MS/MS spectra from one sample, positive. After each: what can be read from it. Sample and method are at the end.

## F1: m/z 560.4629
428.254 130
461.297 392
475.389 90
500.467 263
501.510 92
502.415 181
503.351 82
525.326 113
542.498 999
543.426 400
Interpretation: Ion formula probably C35H62NO4+. A better scan would help confirm this. RT 86.9 min.

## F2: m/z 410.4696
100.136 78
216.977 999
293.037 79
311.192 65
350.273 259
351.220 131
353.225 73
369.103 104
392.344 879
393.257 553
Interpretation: Ion formula probably C28H60N+. RT 84.0 min.

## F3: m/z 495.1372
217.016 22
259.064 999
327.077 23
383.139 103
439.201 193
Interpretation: Candidate ion formulas, none certain: C20H28N2NaO9S+ (score 0.19, explains 79%). RT 88.9 min.

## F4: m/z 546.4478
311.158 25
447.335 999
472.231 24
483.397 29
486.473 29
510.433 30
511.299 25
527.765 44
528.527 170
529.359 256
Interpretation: Ion formula probably C34H60NO4+. A better scan would help confirm this. RT 85.4 min.

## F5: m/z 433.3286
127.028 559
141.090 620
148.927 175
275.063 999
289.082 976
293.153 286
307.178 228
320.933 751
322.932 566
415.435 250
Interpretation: Ion formula probably C27H45O4+. Much of the strong signal is not assigned to this ion. RT 88.6 min.

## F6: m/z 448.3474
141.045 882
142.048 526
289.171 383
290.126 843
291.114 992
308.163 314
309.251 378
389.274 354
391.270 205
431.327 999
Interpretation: Mass differences fit C3H9N to 389.274. Fragments with one fitting formula: 141.045 C9H5N2+. RT 88.0 min.

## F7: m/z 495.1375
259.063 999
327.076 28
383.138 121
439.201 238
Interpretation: Candidate ion formulas, none certain: C20H28N2NaO9S+ (score 0.27, explains 78%). RT 85.8 min.

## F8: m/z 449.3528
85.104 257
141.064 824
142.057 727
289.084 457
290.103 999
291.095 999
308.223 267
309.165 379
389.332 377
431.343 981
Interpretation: Mass differences fit H2O to 431.343, C2H4O2 to 389.332. RT 86.0 min.

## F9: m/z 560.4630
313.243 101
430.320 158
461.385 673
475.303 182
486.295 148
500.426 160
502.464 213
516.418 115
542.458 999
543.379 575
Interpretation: Ion formula probably C35H62NO4+. RT 88.9 min.

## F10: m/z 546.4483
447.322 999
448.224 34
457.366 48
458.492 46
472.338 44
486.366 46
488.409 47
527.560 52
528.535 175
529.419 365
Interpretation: Ion formula probably C34H60NO4+. Much of the strong signal is not assigned to this ion. RT 89.6 min.

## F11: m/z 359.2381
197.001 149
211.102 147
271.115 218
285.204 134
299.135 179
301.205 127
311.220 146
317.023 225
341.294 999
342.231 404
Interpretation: No annotation. RT 85.2 min.

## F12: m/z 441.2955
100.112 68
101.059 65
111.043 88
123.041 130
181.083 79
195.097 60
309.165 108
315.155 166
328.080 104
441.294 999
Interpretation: Ion formula probably C26H42NaO4+. RT 87.1 min.
Structure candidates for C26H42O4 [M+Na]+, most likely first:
  Diisononyl phthalate, CC(C)CCCCCCOC(=O)c1ccccc1C(=O)OCCCCCCC(C)C (28%)
  none of these (72%)

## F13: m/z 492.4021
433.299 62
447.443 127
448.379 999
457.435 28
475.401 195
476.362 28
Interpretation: Ion formula probably C30H54NO4+. A better scan would help confirm this. RT 81.7 min.

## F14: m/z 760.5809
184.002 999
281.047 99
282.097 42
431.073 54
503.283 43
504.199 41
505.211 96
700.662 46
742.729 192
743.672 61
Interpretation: The ion is C42H83NO8P+. RT 86.4 min.

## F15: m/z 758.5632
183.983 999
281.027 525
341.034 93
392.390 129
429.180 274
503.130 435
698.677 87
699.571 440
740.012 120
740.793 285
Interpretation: Ion formula probably C42H81NO8P+. Much of the strong signal is not assigned to this ion. RT 81.5 min.

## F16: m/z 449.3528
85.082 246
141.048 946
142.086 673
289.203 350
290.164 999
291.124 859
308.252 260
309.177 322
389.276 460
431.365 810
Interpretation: Fragments with one fitting formula: 142.086 C7H12NO2+. RT 89.1 min.

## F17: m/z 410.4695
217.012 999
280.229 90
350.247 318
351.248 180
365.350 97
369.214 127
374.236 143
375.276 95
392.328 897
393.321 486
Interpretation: Ion formula probably C28H60N+. Much of the strong signal is not assigned to this ion. RT 88.1 min.

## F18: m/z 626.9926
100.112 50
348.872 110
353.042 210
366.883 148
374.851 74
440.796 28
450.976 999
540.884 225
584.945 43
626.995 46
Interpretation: Reads as inorganic or metal-containing ion. RT 86.8 min.

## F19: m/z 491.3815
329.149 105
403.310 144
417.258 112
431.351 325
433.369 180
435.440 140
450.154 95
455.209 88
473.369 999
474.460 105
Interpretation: Ion formula probably C29H51N2O4+. RT 83.0 min.

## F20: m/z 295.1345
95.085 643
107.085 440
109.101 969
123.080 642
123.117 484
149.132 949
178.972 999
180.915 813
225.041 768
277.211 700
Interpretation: Fragments with one fitting formula: 149.132 C11H17+, 123.117 C9H15+, 123.080 C8H11O+, 109.101 C8H13+, 107.085 C8H11+, 95.085 C7H11+. RT 81.5 min.

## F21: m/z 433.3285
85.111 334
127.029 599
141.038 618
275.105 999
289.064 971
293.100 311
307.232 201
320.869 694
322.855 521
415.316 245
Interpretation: Ion formula probably C27H45O4+. Much of the strong signal is not assigned to this ion. RT 83.5 min.

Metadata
Source: Mus musculus
MS platform: LTQ Orbitrap Velos Pro
Study design: Lipidomics of mouse lung after infection with wild-type or mutant H7N9 influenza virus, compared with mock inoculation. Lungs were collected at 1, 2, 4 and 7 days after infection with about 5 biological replicates per group.
Material: lung
Time: 7 days
Method: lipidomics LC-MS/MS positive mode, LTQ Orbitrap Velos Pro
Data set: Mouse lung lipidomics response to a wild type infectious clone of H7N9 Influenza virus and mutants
